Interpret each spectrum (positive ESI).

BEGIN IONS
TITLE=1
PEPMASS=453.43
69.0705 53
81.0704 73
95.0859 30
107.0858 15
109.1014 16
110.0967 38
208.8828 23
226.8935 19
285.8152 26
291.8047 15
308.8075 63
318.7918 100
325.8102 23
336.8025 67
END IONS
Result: Low-mass fragments fit 110.0967 C7H12N+, 109.1014 C8H13+, 107.0858 C8H11+, 95.0859 C7H11+, 81.0704 C6H9+, 69.0705 C5H9+. Retention 631 s.

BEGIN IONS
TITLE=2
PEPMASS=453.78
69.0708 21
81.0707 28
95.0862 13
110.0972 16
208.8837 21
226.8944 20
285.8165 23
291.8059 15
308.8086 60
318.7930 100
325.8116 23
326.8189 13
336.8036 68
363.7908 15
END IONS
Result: Reads as inorganic or metal-containing ion. (p = 0.80). Retention 631 s.

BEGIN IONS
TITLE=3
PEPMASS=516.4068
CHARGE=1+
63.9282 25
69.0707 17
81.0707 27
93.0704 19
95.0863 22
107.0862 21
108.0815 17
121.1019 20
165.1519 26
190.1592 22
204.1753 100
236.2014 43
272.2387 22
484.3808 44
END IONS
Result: Low-mass fragments fit 108.0815 C7H10N+, 107.0862 C8H11+, 93.0704 C7H9+. Retention 631 s.

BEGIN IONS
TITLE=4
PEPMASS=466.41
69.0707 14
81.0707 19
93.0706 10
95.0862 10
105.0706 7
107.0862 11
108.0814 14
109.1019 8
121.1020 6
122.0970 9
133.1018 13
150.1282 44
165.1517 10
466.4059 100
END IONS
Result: Low-mass fragments fit 150.1282 C10H16N+, 133.1018 C10H13+, 122.0970 C8H12N+, 109.1019 C8H13+, 108.0814 C7H10N+, 107.0862 C8H11+, 105.0706 C8H9+, 95.0862 C7H11+. Retention 631 s.

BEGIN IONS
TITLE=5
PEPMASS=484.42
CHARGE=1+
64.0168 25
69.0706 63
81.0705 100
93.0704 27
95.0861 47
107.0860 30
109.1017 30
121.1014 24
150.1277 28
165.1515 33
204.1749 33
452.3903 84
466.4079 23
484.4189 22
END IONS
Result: Low-mass fragments fit 150.1277 C10H16N+, 109.1017 C8H13+, 107.0860 C8H11+, 95.0861 C7H11+, 93.0704 C7H9+, 81.0705 C6H9+. Retention 631 s.

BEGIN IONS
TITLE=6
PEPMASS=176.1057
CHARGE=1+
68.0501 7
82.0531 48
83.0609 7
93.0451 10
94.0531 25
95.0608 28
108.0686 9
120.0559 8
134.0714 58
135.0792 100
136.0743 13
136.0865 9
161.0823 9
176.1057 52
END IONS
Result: Low-mass fragments fit 161.0823 C8H9N4+, 134.0714 C7H8N3+, 120.0559 C6H6N3+, 68.0501 C4H6N+. Retention 632 s.

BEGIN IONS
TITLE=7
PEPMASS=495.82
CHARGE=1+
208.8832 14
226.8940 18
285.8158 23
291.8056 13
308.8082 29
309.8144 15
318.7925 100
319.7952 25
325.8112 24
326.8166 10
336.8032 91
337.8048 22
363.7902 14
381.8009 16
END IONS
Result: Reads as inorganic or metal-containing ion. (p = 0.80). Retention 633 s.

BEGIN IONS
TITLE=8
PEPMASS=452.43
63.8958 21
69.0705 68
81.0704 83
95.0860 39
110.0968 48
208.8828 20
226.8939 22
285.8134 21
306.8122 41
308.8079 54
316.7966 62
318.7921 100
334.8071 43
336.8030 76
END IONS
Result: Low-mass fragments fit 110.0968 C7H12N+, 95.0860 C7H11+, 81.0704 C6H9+, 69.0705 C5H9+. Retention 633 s.

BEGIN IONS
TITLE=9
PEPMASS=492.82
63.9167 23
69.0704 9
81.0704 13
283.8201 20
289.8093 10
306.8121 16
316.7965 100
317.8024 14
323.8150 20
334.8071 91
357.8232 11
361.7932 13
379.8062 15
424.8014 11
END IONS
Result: Reads as inorganic or metal-containing ion. (p = 0.80). Retention 634 s.

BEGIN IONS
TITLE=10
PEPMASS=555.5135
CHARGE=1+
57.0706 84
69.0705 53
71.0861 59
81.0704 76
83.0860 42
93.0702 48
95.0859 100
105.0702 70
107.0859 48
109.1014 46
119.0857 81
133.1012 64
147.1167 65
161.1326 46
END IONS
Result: Low-mass fragments fit 161.1326 C12H17+, 147.1167 C11H15+, 133.1012 C10H13+, 119.0857 C9H11+, 109.1014 C8H13+, 107.0859 C8H11+, 105.0702 C8H9+, 95.0859 C7H11+, 93.0702 C7H9+, 83.0860 C6H11+, 81.0704 C6H9+, 71.0861 C5H11+, 69.0705 C5H9+. Retention 634 s.

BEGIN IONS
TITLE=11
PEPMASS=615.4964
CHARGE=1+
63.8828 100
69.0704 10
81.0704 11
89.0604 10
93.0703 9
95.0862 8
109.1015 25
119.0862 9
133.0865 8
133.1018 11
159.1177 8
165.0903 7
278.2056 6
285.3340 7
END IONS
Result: Low-mass fragments fit 159.1177 C12H15+, 133.1018 C10H13+, 133.0865 C6H13O3+, 119.0862 C9H11+, 109.1015 C8H13+, 95.0862 C7H11+, 93.0703 C7H9+, 89.0604 C4H9O2+, 81.0704 C6H9+, 69.0704 C5H9+. Retention 634 s.

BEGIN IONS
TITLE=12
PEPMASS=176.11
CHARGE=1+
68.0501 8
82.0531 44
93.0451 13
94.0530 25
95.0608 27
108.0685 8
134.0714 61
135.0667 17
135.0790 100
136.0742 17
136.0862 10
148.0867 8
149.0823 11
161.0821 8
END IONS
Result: Unassigned. Retention 637 s.

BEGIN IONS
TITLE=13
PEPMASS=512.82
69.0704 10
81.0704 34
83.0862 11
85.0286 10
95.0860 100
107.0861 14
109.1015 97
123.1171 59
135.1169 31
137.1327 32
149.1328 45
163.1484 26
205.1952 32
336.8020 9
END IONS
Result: Low-mass fragments fit 163.1484 C12H19+, 149.1328 C11H17+, 137.1327 C10H17+, 123.1171 C9H15+, 109.1015 C8H13+, 107.0861 C8H11+, 95.0860 C7H11+, 85.0286 C4H5O2+, 83.0862 C6H11+, 81.0704 C6H9+, 69.0704 C5H9+. Retention 638 s.

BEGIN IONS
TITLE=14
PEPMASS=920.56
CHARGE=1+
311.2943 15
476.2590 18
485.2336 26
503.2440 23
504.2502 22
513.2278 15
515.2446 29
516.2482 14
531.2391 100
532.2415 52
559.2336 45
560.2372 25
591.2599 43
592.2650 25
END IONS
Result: Ion C55H75N4O8+, likely [M+H]+ of C55H74N4O8; structure open. What was isolated is the M+1 isotope of that ion. (p = 0.76). Retention 638 s.

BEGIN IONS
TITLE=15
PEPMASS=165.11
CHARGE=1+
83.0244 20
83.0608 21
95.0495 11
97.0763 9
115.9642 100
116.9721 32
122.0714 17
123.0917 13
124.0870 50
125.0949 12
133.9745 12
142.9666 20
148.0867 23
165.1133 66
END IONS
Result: Low-mass fragments fit 97.0763 C5H9N2+, 83.0608 C4H7N2+. Retention 639 s.

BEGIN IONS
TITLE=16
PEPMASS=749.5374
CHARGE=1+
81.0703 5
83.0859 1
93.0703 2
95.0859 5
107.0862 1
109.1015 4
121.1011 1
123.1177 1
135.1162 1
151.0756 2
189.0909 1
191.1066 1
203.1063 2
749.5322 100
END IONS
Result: Low-mass fragments fit 109.1015 C8H13+, 107.0862 C8H11+, 95.0859 C7H11+, 93.0703 C7H9+, 83.0859 C6H11+, 81.0703 C6H9+. Retention 639 s.

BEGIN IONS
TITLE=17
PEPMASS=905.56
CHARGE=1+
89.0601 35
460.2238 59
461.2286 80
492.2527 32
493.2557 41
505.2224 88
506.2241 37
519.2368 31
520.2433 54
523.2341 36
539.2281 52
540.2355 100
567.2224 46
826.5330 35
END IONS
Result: Low-mass fragments fit 89.0601 C4H9O2+. Retention 641 s.

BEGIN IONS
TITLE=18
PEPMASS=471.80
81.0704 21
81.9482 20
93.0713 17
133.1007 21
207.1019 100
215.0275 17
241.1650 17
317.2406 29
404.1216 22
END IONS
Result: Reads as inorganic or metal-containing ion. A better scan would help confirm this. (p = 0.78). Retention 641 s.

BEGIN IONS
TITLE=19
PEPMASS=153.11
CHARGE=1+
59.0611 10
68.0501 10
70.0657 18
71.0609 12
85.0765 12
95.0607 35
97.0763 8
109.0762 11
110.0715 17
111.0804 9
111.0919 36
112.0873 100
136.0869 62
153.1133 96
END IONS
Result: Low-mass fragments fit 85.0765 C4H9N2+, 71.0609 C3H7N2+, 70.0657 C4H8N+. Retention 642 s.

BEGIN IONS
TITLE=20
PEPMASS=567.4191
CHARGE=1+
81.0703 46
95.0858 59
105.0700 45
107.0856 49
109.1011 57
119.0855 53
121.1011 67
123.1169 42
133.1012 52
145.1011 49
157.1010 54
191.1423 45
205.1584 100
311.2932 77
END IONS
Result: Low-mass fragments fit 157.1010 C12H13+, 145.1011 C11H13+, 133.1012 C10H13+, 123.1169 C9H15+, 119.0855 C9H11+, 109.1011 C8H13+, 107.0856 C8H11+, 105.0700 C8H9+, 95.0858 C7H11+, 81.0703 C6H9+. Retention 643 s.

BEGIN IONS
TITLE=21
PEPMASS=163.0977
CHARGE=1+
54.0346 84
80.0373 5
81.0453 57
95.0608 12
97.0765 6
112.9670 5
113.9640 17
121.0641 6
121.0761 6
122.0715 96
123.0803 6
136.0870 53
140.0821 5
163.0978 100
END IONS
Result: Low-mass fragments fit 136.0870 C7H10N3+, 123.0803 C8H11O+, 122.0715 C6H8N3+, 121.0761 C7H9N2+, 97.0765 C5H9N2+, 95.0608 C5H7N2+, 81.0453 C4H5N2+. Retention 643 s.

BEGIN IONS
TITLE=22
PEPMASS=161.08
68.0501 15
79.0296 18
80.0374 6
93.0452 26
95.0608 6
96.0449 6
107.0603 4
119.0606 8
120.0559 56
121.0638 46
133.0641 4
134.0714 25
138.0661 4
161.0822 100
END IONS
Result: Low-mass fragments fit 107.0603 C6H7N2+, 96.0449 C5H6NO+, 95.0608 C5H7N2+, 93.0452 C5H5N2+, 79.0296 C4H3N2+, 68.0501 C4H6N+. Retention 643 s.

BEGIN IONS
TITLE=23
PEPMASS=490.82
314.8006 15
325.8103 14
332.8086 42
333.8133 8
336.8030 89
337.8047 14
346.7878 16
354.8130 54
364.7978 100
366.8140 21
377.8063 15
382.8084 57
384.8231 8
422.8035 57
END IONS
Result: Reads as inorganic or metal-containing ion. (p = 0.80). Retention 645 s.

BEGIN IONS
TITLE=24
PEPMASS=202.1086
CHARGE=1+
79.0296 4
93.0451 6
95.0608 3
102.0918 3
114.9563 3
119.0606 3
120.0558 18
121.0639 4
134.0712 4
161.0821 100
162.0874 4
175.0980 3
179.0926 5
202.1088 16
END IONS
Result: Low-mass fragments fit 161.0821 C8H9N4+, 120.0558 C6H6N3+, 93.0451 C5H5N2+. Retention 646 s.

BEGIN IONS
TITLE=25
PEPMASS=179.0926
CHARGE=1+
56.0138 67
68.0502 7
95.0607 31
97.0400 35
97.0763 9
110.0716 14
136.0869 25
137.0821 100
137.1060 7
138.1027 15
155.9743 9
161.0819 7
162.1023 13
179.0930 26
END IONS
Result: Low-mass fragments fit 137.0821 C6H9N4+, 136.0869 C7H10N3+, 110.0716 C5H8N3+, 97.0763 C5H9N2+, 97.0400 C4H5N2O+, 95.0607 C5H7N2+, 68.0502 C4H6N+. Retention 646 s.

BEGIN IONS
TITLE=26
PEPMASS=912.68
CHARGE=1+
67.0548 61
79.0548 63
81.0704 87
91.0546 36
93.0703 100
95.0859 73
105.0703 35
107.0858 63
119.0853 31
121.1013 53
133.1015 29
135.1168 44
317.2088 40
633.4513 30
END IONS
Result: Low-mass fragments fit 133.1015 C10H13+, 119.0853 C9H11+, 107.0858 C8H11+, 105.0703 C8H9+, 95.0859 C7H11+, 93.0703 C7H9+, 91.0546 C7H7+, 81.0704 C6H9+, 79.0548 C6H7+, 67.0548 C5H7+. Retention 646 s.

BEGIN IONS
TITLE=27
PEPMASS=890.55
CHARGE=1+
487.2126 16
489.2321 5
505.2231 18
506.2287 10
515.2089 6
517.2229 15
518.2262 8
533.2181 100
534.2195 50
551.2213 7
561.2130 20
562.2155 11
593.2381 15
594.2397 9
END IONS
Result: Ion C54H73N4O7+, likely [M+H]+ of C54H72N4O7; structure open. Class: Tetrapyrroles and derivatives. What was isolated is the M+1 isotope of that ion. (p = 0.83). Retention 646 s.

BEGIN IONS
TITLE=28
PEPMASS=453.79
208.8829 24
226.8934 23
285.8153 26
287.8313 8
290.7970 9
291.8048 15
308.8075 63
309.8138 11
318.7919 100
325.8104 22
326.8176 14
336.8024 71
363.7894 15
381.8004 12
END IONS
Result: Reads as inorganic or metal-containing ion. (p = 0.80). Retention 648 s.

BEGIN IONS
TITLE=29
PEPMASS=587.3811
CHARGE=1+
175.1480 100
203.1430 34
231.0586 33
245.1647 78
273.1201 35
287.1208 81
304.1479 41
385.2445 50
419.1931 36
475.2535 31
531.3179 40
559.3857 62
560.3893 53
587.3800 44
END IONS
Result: Not annotated. Retention 650 s.

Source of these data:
Organism: Euphorbiaceae
Instrument: Q-Exactive Plus
Preparation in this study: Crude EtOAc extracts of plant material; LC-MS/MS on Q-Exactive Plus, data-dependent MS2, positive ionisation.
Setting: New Caledonia
Extract: ethyl acetate
Method: Q-Exactive Plus, ddMS2, positive mode
Material: plant crude extract
Project: New Caledonian Euphorbiaceae part2
MassIVE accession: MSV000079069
